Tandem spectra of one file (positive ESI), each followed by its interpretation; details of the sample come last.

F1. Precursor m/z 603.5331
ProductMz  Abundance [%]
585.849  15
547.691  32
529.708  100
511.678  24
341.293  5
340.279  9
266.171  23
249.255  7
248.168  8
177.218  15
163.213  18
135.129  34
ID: Ion formula C39H71O4+; adduct and structure open. A better scan would help confirm this. RT 71.5 min.

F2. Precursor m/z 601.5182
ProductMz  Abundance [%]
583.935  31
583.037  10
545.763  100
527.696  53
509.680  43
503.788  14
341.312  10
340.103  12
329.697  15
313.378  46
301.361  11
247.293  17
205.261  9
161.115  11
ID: Best ion formula, uncertain: C39H69O4+. A better scan would help confirm this. RT 71.1 min.

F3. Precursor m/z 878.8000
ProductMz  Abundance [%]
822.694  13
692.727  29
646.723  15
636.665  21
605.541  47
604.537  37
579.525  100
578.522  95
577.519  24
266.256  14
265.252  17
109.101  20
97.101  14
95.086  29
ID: By mass alone: 109.101 C8H13+, 97.101 C7H13+, 95.086 C7H11+. RT 71.3 min.

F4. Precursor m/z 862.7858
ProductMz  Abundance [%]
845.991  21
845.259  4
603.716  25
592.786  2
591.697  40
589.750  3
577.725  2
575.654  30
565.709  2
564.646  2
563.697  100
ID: Ion formula C54H104NO6+; adduct and structure open. A better scan would help confirm this. RT 70.9 min.

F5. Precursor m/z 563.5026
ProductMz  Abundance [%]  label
563.503  100  C36H67O4+ (precursor)
265.253  9  C18H33O+
251.237  10  C17H31O+
225.221  8  C15H29O+
151.148  7  C11H19+
149.132  9  C11H17+
137.132  9  C10H17+
135.117  17  C10H15+
123.117  18  C9H15+
121.101  20  C9H13+
111.117  13  C8H15+
109.101  37  C8H13+
97.101  25  C7H13+
95.086  51  C7H11+
ID: Best ion formula, uncertain: C36H67O4+. RT 71.2 min.

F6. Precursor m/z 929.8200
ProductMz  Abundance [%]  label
629.537  20  C40H71NO4+•
149.132  20  C11H17+
136.120  18
135.117  37  C10H15+
123.117  25  C9H15+
122.105  27
121.101  51  C9H13+
110.105  16
109.101  56  C8H13+
107.086  29  C8H11+
97.101  34  C7H13+
96.089  27
95.086  100  C7H11+
93.070  42  C7H9+
ID: Best ion formula, uncertain: C58H109N2O6+. Another ion of the same compound would help confirm this. (p = 0.66). RT 71.1 min.

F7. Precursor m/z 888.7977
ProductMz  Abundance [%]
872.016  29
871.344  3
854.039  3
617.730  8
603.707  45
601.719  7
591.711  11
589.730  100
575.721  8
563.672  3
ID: Best ion formula, uncertain: C56H106NO6+. A better scan would help confirm this. RT 71.1 min.

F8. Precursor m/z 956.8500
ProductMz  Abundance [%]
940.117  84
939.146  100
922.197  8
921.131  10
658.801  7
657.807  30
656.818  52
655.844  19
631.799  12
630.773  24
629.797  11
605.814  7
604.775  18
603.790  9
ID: Best ion formula, uncertain: C61H112NO6+. The selected precursor is its M+2 isotope peak. RT 71.7 min.

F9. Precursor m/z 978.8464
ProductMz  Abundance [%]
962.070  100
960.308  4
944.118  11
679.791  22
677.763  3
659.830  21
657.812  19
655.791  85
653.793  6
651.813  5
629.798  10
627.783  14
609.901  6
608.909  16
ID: Best ion formula, uncertain: C63H112NO6+. RT 71.7 min.

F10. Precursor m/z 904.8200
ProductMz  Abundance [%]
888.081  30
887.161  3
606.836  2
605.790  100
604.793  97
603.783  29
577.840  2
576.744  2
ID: Best ion formula, uncertain: C57H108NO6+. The selected precursor is its M+2 isotope peak. RT 71.4 min.

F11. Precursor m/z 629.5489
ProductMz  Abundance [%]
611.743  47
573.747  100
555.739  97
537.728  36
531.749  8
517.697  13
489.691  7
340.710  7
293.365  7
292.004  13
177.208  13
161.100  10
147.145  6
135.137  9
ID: Ion formula C41H73O4+; adduct and structure open. A better scan would help confirm this. RT 71.7 min.

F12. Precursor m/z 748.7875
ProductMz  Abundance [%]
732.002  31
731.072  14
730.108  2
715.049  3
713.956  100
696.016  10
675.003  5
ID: Best ion formula, uncertain: C50H102NO2+. A better scan would help confirm this. Some main peaks are unassigned, so the spectrum may be mixed. RT 71.0 min.

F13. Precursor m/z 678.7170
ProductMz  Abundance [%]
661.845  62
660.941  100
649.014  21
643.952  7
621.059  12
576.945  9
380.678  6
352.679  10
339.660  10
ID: Best ion formula, uncertain: C45H92NO2+. A better scan would help confirm this. RT 71.4 min.

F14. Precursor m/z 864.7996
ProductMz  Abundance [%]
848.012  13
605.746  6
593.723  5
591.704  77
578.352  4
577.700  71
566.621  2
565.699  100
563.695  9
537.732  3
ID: Best ion formula, uncertain: C54H106NO6+. RT 71.6 min.

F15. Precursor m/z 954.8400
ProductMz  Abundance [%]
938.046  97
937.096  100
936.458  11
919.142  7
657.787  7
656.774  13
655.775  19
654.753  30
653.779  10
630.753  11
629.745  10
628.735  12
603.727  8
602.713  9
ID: Best ion formula, uncertain: C61H112NO6+. A better scan would help confirm this. Some main peaks are unassigned, so the spectrum may be mixed. RT 71.2 min.

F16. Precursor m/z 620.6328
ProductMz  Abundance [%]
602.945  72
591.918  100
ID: Best ion formula, uncertain: C41H82NO2+. A better scan would help confirm this. RT 71.0 min.

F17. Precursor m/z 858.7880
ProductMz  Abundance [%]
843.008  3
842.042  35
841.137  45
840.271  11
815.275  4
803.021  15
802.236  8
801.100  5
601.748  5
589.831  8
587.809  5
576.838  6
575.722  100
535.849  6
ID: Best ion formula, uncertain: C55H104NO5+. A better scan would help confirm this. Some main peaks are unassigned, so the spectrum may be mixed. RT 71.7 min.

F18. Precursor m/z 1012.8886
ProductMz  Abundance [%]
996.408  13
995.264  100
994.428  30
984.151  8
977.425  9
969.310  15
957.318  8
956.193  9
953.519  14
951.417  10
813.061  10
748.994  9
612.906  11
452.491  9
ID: Best ion formula, uncertain: C64H118NO7+. Some main peaks are unassigned, so the spectrum may be mixed. RT 70.9 min.

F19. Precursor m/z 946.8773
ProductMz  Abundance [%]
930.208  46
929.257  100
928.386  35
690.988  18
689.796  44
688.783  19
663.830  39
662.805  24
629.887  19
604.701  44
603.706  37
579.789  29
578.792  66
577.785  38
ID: Best ion formula, uncertain: C60H116NO6+. RT 71.4 min.

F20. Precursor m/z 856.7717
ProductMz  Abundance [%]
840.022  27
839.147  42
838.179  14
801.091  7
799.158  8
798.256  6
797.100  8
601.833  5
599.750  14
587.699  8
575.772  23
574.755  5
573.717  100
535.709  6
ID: Best ion formula, uncertain: C55H102NO5+. A better scan would help confirm this. RT 71.2 min.

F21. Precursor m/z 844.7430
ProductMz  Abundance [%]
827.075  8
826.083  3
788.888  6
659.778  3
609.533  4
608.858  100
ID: Best ion formula, uncertain: C53H98NO6+. A better scan would help confirm this. Some main peaks are unassigned, so the spectrum may be mixed. RT 71.0 min.

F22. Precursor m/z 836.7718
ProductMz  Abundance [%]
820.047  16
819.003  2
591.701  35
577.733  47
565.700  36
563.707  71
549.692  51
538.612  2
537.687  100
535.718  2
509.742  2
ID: Ion formula C52H102NO6+; adduct and structure open. A better scan would help confirm this. RT 70.9 min.

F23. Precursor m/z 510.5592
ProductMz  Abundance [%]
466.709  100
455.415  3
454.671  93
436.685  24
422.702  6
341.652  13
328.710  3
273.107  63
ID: Ion formula C34H72NO+; adduct and structure open. A better scan would help confirm this. RT 71.5 min.

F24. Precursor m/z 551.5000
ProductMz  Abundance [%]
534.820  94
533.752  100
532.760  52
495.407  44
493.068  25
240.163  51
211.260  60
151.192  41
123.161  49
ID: Ion formula C35H67O4+; adduct and structure open. A better scan would help confirm this. RT 71.6 min.

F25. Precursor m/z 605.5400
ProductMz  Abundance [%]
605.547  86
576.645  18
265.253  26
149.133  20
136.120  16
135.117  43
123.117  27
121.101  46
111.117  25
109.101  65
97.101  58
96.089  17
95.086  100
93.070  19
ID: By mass alone: 149.133 C11H17+, 135.117 C10H15+, 123.117 C9H15+, 121.101 C9H13+, 111.117 C8H15+, 109.101 C8H13+, 97.101 C7H13+, 95.086 C7H11+, 93.070 C7H9+. Tentative formulas, best first: C39H74O2P+ (70% of fragment height); C41H69N2O+ (70% of fragment height). The first would be C39H73O2P as [M+H]+. RT 71.6 min.

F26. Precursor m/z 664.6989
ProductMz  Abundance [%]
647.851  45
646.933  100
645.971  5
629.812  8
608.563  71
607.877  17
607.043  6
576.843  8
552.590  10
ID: Reads as inorganic or metal-containing ion. A better scan would help confirm this. (p = 0.77). RT 71.1 min.

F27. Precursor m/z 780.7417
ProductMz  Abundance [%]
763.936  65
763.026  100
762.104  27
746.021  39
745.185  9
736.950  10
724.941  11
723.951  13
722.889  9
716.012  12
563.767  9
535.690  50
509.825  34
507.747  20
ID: Best ion formula, uncertain: C49H98NO5+. A better scan would help confirm this. RT 71.2 min.

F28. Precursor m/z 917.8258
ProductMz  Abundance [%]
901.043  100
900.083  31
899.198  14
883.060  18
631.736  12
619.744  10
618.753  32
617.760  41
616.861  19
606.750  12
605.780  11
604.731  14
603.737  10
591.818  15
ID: Ion formula C57H109N2O6+; adduct and structure open. Another ion of the same compound would help confirm this. RT 71.3 min.

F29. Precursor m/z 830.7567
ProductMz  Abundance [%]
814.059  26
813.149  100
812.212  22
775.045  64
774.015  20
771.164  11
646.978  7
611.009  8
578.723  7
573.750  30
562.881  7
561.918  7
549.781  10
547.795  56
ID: Best ion formula, uncertain: C53H100NO5+. A better scan would help confirm this. Some main peaks are unassigned, so the spectrum may be mixed. RT 71.1 min.

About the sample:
Species: Homo sapiens
MS platform: LTQ Orbitrap Velos
Time: 48 h
Material: primary human airway epithelial cells
Treatment: icMERS-CoV infection
Method: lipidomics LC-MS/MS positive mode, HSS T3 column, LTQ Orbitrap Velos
Project: Primary human airway epithelial cells lipidome response to an icMERS coronavirus MHAE003
Keywords: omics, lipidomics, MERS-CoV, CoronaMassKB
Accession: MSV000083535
